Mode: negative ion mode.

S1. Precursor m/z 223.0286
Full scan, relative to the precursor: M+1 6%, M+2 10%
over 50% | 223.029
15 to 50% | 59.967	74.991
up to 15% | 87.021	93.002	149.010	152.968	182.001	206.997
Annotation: Ranked ion formulas (unconfirmed): C7H11O6S- (score 0.72, explains 70%). If right, neutral C7H12O6S, [M-H]-. Under C7H11O6S-: peaks explained: 206.997 C6H7O6S-, 149.010 C4H5O6-, 93.002 C2H5O2S-, 74.991 C2H3OS-. Elutes at 0.7 min. Collision energy 77.

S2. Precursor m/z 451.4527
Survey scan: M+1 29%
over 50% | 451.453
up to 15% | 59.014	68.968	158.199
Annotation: Ion formula probably C30H59O2-. Elutes at 0.7 min. Collision energy 77.

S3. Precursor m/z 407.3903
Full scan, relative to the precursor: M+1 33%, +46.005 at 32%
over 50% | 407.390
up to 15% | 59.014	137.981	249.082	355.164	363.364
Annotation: Ion formula probably C27H51O2-. Confidence 0.80. Elutes at 0.7 min. Collision energy 77.
Peaks:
- m/z 59.014 C2H3O2-
- m/z 363.364 C25H47O- (C2H4O lost)
- m/z 407.390 C27H51O2- precursor
Possible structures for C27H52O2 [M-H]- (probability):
- pentacos-1-enyl acetate, CCCCCCCCCCCCCCCCCCCCCCCC=COC(C)=O, p=0.08
- 2,4,6-trimethyltetracos-2-enoic acid, CCCCCCCCCCCCCCCCCCC(C)CC(C)C=C(C)C(=O)O, p=0.03
- none of these, p=0.89

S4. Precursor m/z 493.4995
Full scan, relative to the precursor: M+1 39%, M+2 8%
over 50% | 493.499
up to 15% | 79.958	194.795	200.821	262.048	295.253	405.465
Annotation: The ion is C33H65O2-. This scan alone may not settle the call. Elutes at 0.7 min. Collision energy 77.

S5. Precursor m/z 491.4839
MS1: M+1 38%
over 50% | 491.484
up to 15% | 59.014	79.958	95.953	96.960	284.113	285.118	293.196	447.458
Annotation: Ion formula probably C33H63O2-. Elutes at 0.7 min. Collision energy 77.

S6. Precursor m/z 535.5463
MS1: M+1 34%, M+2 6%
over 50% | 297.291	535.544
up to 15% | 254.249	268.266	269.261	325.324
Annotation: Ion formula probably C36H71O2-. Elutes at 0.7 min. Collision energy 77.

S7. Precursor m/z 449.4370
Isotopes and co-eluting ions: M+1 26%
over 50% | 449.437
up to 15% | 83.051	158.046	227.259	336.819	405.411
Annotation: Ion formula probably C30H57O2-. Confidence 0.90. Elutes at 0.7 min. Collision energy 77.
Peaks:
- m/z 83.051 C5H7O-
- m/z 405.411 C28H53O- (C2H4O lost)
- m/z 449.437 C30H57O2- precursor

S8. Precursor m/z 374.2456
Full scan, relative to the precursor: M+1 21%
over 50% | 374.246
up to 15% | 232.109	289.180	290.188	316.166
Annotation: [M-H]- of C21H33N3O3; best candidate, uncertain: CC(C)(C)C(=O)Nc1cc(NC(=O)C(C)(C)C)cc(NC(=O)C(C)(C)C)c1. Likely class: Benzene and substituted derivatives. Confidence 0.55. Elutes at 0.7 min. Collision energy 77.
Peaks:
- m/z 232.109 C12H14N3O2- (C9H18O lost)
- m/z 289.180 C16H23N3O2-•
- m/z 290.188 C16H24N3O2- (C5H8O lost)
- m/z 316.166 C17H22N3O3- (C4H10 lost)
- m/z 374.246 C21H32N3O3- precursor
Possible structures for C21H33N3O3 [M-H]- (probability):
- CC(C)(C)C(=O)Nc1cc(NC(=O)C(C)(C)C)cc(NC(=O)C(C)(C)C)c1, p=0.55
- none of these, p=0.45

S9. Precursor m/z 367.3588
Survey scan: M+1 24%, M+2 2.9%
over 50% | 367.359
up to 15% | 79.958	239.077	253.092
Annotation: Ion formula probably C24H47O2-. Elutes at 0.7 min. Collision energy 77.

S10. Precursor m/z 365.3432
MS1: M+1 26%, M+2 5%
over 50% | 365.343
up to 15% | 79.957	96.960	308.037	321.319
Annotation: Ion formula probably C24H45O2-. This scan alone may not settle the call. Elutes at 0.7 min. Collision energy 77.

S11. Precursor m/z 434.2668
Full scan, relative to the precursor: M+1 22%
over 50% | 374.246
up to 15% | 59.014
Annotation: Ion formula probably C23H36N3O5-. Confidence 0.71. Elutes at 0.7 min. Collision energy 77.
Peaks:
- m/z 59.014 C2H3O2-
- m/z 374.246 C21H32N3O3- (C2H4O2 lost)

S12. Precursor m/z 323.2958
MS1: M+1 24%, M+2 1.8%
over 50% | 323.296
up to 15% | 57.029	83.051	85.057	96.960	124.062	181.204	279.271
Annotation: The ion is C21H39O2-. Elutes at 0.7 min. Collision energy 77.

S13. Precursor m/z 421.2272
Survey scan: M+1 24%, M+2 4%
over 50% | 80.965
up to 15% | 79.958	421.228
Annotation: [M-H]- of C20H38O7S; best candidate, uncertain: Docusate, CCCCC(CC)COC(=O)CC(C(=O)OCC(CC)CCCC)S(=O)(=O)O. Likely class: Fatty Acyls. Confidence 0.52. Elutes at 0.7 min. Collision energy 77.
Peaks:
- m/z 80.965 HO3S-
- m/z 421.228 C20H37O7S- precursor
Possible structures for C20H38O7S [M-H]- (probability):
- Docusate, CCCCC(CC)COC(=O)CC(C(=O)OCC(CC)CCCC)S(=O)(=O)O, p=0.52
- 1,4-dioctoxy-1,4-dioxobutane-2-sulfonic acid, CCCCCCCCOC(=O)CC(C(=O)OCCCCCCCC)S(=O)(=O)O, p=0.10
- CC(COC(=O)CC(C(=O)OCC(C)CC(C)(C)C)S(=O)(=O)O)CC(C)(C)C, p=0.06
- CCCC(C)C(CC)OC(=O)CC(C(=O)OC(CC)C(C)CCC)S(=O)(=O)O, p=0.05
- none of these, p=0.27

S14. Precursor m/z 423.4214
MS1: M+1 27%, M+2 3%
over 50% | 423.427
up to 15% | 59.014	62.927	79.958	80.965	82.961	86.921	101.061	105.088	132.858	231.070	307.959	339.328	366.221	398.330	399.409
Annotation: No confident match or formula. Elutes at 0.7 min. Collision energy 77.

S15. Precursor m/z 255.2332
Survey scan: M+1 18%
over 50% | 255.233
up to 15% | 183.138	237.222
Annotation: The ion is C16H31O2-. Possibly formed in the source. Elutes at 0.7 min. Collision energy 77.

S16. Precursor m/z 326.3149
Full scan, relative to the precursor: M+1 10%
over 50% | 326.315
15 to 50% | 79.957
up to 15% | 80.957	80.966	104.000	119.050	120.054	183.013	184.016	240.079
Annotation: Ion formula probably C21H41O2-. What was isolated is the M+1 isotope of that ion. Elutes at 0.7 min. Collision energy 77.

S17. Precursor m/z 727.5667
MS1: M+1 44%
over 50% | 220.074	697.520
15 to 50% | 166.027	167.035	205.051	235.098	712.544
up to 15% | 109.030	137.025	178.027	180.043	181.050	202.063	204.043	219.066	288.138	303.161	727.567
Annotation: Ion formula probably C49H75O4-. Confidence 0.54. Elutes at 0.7 min. Collision energy 77.
Peaks:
- m/z 137.025 C7H5O3-
- m/z 166.027 C8H6O4-•
- m/z 167.035 C8H7O4-
- m/z 181.050 C9H9O4-
- m/z 205.051 C11H9O4-
- m/z 219.066 C12H11O4-
- m/z 220.074 C12H12O4-•
- m/z 235.098 C13H15O4-
- m/z 697.520 C47H69O4- (C2H6 lost)
- m/z 712.544 C48H72O4-•
- m/z 727.567 C49H75O4- precursor
Possible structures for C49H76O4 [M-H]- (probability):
- ubiquinol-8, COc1c(O)c(C)c(CC=C(C)CCC=C(C)CCC=C(C)CCC=C(C)CCC=C(C)CCC=C(C)CCC=C(C)CCC=C(C)C)c(O)c1OC, p=0.43
- none of these, p=0.57

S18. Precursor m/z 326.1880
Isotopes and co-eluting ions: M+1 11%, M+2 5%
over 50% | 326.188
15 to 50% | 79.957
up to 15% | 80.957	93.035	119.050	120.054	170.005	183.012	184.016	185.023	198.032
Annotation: Ion C18H29O3S-, likely [M-H]- of C18H30O3S; structure open. Likely class: Benzene and substituted derivatives. What was isolated is the M+1 isotope of that ion. Confidence 0.92. Elutes at 0.7 min. Collision energy 77.

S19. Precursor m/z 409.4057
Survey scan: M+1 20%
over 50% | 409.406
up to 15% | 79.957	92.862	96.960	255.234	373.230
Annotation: Ion formula probably C27H53O2-. Elutes at 0.7 min. Collision energy 77.

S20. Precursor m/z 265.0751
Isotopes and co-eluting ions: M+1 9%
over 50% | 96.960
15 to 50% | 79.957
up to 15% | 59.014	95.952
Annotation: Ion formula probably C10H17O6S-. Confidence 0.72. Elutes at 0.8 min. Collision energy 77.
Peaks:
- m/z 59.014 C2H3O2-
- m/z 96.960 HO4S- (C10H16O2 lost)

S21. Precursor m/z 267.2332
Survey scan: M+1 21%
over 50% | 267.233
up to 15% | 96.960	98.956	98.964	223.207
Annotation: The ion is C17H31O2-. Possibly formed in the source. Elutes at 0.8 min. Collision energy 77.

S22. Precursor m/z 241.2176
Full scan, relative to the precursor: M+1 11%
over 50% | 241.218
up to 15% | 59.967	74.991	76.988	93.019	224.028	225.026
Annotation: Ion formula probably C15H29O2-. Elutes at 0.8 min. Collision energy 77.

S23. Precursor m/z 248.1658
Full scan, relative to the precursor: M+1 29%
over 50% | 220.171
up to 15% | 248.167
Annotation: Ion formula probably C15H22NO2-. Confidence 0.82. Elutes at 0.8 min. Collision energy 77.
Peaks:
- m/z 220.171 C14H22NO- (CO lost)
- m/z 248.167 C15H22NO2- precursor

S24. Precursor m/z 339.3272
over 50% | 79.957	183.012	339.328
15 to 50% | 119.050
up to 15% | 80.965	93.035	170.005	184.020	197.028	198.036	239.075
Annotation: Ion formula probably C22H43O2-. The spectrum may be mixed. Elutes at 0.8 min. Collision energy 77.

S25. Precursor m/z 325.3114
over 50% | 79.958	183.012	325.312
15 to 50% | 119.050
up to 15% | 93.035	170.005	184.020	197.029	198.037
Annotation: Ion formula probably C21H41O2-. The spectrum may be mixed. Elutes at 0.8 min. Collision energy 77.

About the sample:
Organism: Escherichia coli
Mass spectrometer: Thermo Orbitrap Exploris 240
Preparation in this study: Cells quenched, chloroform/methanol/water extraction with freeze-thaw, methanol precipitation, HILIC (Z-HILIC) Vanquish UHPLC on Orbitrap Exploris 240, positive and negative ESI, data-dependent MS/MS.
Run details: dose: 4x MIC; material: bacterial cell pellet; time: 4 h; strain: clinical isolate
Project: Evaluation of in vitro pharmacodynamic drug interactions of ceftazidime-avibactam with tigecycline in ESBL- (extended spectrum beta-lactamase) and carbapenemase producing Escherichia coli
